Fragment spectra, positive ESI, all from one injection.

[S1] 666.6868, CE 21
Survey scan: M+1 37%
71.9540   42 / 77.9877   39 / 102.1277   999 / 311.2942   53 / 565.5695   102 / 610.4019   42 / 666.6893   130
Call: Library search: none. Tentative formulas, best first: C42H88N3O2+ 0.14. RT 14.6 min.

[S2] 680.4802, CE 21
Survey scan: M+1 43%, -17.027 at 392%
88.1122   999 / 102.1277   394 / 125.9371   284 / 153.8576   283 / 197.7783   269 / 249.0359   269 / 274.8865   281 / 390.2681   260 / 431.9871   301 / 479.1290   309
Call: Ion formula C42H67NO4P+; adduct and structure open. This ion alone may not settle the call. RT 14.6 min.

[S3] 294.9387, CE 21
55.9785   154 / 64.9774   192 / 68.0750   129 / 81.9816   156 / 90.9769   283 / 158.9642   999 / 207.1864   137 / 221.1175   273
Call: Reads as inorganic or metal-containing ion. RT 14.6 min.

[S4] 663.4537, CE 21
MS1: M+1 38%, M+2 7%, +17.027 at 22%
439.2033   70 <C26H32O4P+> / 495.2654   544 <C30H40O4P+ (loss of C12H24)> / 496.2674   20 / 551.3279   638 <C34H48O4P+ (loss of C8H16)> / 552.3315   22 / 607.3905   473 <C38H56O4P+ (loss of C4H8)> / 608.3956   17 / 663.4532   999 <C42H64O4P+ (precursor)>
Call: [M+H]+ of C42H63O4P, probably Tris(2,4-di-tert-butylphenyl)phosphate, CC(C)(C)c1ccc(OP(=O)(Oc2ccc(C(C)(C)C)cc2C(C)(C)C)Oc2ccc(C(C)(C)C)cc2C(C)(C)C)c(C(C)(C)C)c1. RT 14.6 min.
Chance of each structure for C42H63O4P [M+H]+: Tris(2,4-di-tert-butylphenyl)phosphate, CC(C)(C)c1ccc(OP(=O)(Oc2ccc(C(C)(C)C)cc2C(C)(C)C)Oc2ccc(C(C)(C)C)cc2C(C)(C)C)c(C(C)(C)C)c1, p=0.81; none of these, p=0.19

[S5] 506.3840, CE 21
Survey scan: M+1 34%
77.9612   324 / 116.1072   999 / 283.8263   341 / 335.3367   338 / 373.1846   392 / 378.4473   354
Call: Ion formula probably C30H52NO5+. Some main peaks are unassigned, so the spectrum may be mixed. RT 14.6 min.

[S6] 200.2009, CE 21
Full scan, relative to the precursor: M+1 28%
140.1433   358 <C9H18N+ (loss of C3H8O)> / 168.1748   11 / 200.2009   999 <C12H26NO+ (precursor)>
Call: Ion C12H26NO+, likely [M+H]+ of C12H25NO; structure open. RT 14.6 min.

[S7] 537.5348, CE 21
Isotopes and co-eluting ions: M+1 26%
75.0983   26 / 81.9643   21 / 220.0629   22 / 281.2950   245 <C18H37N2+> / 282.2792   451 <C18H36NO+> / 299.3058   460 <C18H39N2O+> / 360.6613   23 / 459.7227   21 / 537.5350   999 <C34H69N2O2+ (precursor)>
Call: Likely N-[2-(hexadecanoylamino)ethyl]hexadecanamide, CCCCCCCCCCCCCCCC(=O)NCCNC(=O)CCCCCCCCCCCCCCC or a close isomer (C34H68N2O2, [M+H]+). RT 14.6 min.
Chance of each structure for C34H68N2O2 [M+H]+: N-[2-(hexadecanoylamino)ethyl]hexadecanamide, CCCCCCCCCCCCCCCC(=O)NCCNC(=O)CCCCCCCCCCCCCCC, p=0.71; 2-hexyl-N-[2-(2-hexyldecanoylamino)ethyl]decanamide, CCCCCCCCC(CCCCCC)C(=O)NCCNC(=O)C(CCCCCC)CCCCCCCC, p=0.04; none of these, p=0.25

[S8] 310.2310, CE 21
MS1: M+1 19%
51.9116   13 / 72.9312   16 / 80.9356   14 / 88.9276   16 / 125.1072   179 <C7H13N2+ (loss of C10H19NS)> / 127.1311   13 / 136.0606   12 / 207.1855   462 <C13H23N2+ (loss of C4H9NS)> / 308.0475   13 / 310.2312   999 <C17H32N3S+ (precursor)>
Call: [M+H]+ of C17H31N3S; best candidate, uncertain: N,N'-dicyclohexylthiomorpholine-4-carboximidamide, C1CCC(N=C(NC2CCCCC2)N2CCSCC2)CC1. A better scan would help confirm this. RT 14.6 min.
Chance of each structure for C17H31N3S [M+H]+: N,N'-dicyclohexylthiomorpholine-4-carboximidamide, C1CCC(N=C(NC2CCCCC2)N2CCSCC2)CC1, p=0.52; none of these, p=0.48

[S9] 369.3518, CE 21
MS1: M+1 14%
61.9310   28 / 75.8971   27 / 109.1010   40 <C8H13+> / 135.1165   44 <C10H15+> / 140.9639   30 / 161.1324   53 <C12H17+> / 369.3513   999 <C27H45+ (precursor)>
Call: Ion formula C27H45+; adduct and structure open. A better scan would help confirm this. RT 14.6 min.
Chance of each structure for C27H44 [M+H]+: CC(C)CCCC(C)C1CCC2C3=C(CCC21C)C1(C)CCCCC1=CC3, p=0.23; none of these, p=0.77

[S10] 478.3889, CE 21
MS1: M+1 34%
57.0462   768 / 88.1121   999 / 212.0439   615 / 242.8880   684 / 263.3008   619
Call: Ion formula probably C29H52NO4+. Some main peaks are unassigned, so the spectrum may be mixed. RT 14.6 min.

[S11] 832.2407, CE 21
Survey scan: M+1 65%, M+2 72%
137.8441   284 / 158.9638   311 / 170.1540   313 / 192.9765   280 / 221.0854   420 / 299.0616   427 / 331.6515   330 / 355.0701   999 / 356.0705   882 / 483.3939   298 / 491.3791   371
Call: Reads as siloxane background ion. A better scan would help confirm this. RT 14.6 min.

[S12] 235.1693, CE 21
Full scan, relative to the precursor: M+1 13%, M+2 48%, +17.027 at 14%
57.0698   16 <C4H9+ (loss of C11H14O2)> / 118.1227   12 / 179.1067   32 <C11H15O2+ (loss of C4H8)> / 223.9155   12 / 226.9754   11 / 235.1691   999 <C15H23O2+ (precursor)>
Call: Ion C15H23O2+, likely [M+H]+ of C15H22O2; structure open. RT 14.6 min.
Chance of each structure for C15H22O2 [M+H]+: 3,5-Ditert-butyl-4-hydroxybenzaldehyde, CC(C)(C)c1cc(C=O)cc(C(C)(C)C)c1O, p=0.30; 3,5-Di-tert-butylsalicylaldehyde, CC(C)(C)c1cc(C=O)c(O)c(C(C)(C)C)c1, p=0.08; none of these, p=0.62

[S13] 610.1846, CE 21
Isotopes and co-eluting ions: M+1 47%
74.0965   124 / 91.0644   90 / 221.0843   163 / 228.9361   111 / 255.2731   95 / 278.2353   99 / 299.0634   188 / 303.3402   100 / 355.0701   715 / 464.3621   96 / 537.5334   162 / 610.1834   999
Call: Reads as siloxane background ion. RT 14.6 min.

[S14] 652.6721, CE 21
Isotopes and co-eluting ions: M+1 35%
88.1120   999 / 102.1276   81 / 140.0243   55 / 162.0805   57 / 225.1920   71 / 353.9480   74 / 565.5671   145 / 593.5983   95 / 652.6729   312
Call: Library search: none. Tentative formulas, best first: C41H86N3O2+ 0.29. RT 14.6 min.

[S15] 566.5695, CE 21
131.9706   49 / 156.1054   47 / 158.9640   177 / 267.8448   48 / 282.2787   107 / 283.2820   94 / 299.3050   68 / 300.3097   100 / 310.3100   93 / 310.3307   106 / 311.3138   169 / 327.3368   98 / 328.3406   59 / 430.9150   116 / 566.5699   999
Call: Ion formula C36H73N2O2+; adduct and structure open. The selected precursor is its M+1 isotope peak. RT 14.6 min.

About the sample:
Source: Homo sapiens; human cytomegalovirus
Acquired on: Thermo Orbitrap Exploris 240
Time: 72 hours post infection
Strain: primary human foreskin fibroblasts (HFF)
Method: positive mode, reversed phase C18
Material: cultured primary fibroblast cells
Treatment: HCMV infection with vehicle (water)
Sample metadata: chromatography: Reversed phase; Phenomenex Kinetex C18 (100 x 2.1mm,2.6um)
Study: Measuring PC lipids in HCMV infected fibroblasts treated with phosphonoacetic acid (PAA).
